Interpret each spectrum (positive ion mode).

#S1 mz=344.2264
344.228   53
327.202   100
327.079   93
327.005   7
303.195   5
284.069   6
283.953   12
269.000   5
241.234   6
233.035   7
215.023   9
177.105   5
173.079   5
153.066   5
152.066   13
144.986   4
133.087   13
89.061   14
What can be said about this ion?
Tentative composition C14H34NO8+. This spectrum alone may not be enough to confirm it. Estimated probability 0.58. Eluted at 0.4 min.
Assigned peaks: 344.228 = C14H34NO8+ precursor; 327.202 = C14H31O8+ loss of NH3; 133.087 = C6H13O3+; 89.061 = C4H9O2+
Chance of each structure for C14H30O8 [M+NH4]+: heptaethylene glycol, OCCOCCOCCOCCOCCOCCOCCO (51%); something else (49%)

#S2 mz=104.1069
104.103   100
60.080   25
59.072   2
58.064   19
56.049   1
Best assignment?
Mass differences fit C2H6O to 58.064. Low-mass fragments fit 58.064 C3H8N+. Eluted at 0.4 min.

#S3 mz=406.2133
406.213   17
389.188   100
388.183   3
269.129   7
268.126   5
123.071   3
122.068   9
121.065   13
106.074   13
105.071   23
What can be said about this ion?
Formula candidates: C19H33N3NaO3S+ (score 0.16, explains 76%). Mass differences fit NH3 to 389.188. Low-mass fragments fit 105.071 C8H9+. Eluted at 0.6 min.

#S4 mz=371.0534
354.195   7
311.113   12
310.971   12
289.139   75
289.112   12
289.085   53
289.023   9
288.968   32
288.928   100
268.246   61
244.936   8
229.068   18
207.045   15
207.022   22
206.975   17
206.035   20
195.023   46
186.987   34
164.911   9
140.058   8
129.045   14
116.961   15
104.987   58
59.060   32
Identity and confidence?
Mass differences fit C6H8O6 to 195.023. Low-mass fragments fit 129.045 C8H5N2+, 59.060 C2H7N2+. Eluted at 0.4 min.

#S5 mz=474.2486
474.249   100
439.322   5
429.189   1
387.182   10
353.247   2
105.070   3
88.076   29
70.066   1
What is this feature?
Tentative composition C27H32N5O3+. Estimated probability 0.52. Eluted at 0.5 min.
Assigned peaks: 474.249 = C27H32N5O3+ precursor; 387.182 = C23H23N4O2+ loss of C4H9NO; 105.070 = C8H9+; 88.076 = C4H10NO+

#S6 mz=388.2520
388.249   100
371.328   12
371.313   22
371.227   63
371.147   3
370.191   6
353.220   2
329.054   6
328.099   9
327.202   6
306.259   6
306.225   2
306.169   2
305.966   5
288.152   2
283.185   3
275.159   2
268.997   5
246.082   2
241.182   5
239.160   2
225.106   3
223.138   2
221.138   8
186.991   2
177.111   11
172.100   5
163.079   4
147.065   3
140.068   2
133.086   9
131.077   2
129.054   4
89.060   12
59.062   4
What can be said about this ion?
Mass differences fit NH3 to 371.227. Low-mass fragments fit 133.086 C6H13O3+, 89.060 C4H9O2+. Eluted at 0.4 min.

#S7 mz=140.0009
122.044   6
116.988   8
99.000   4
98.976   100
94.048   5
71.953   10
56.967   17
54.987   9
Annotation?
Reads as inorganic or metal-containing ion. Estimated probability 0.80. Eluted at 1.0 min.

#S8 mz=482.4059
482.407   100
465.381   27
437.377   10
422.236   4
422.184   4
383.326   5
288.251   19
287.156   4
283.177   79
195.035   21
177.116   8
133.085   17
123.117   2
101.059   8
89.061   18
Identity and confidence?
Mass differences fit NH3 to 465.381. Low-mass fragments fit 89.061 C4H9O2+. Eluted at 0.9 min.

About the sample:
Organism or sample type: Homo sapiens
Run type: standard
Method: positive mode
Material: lipid standards
Dataset: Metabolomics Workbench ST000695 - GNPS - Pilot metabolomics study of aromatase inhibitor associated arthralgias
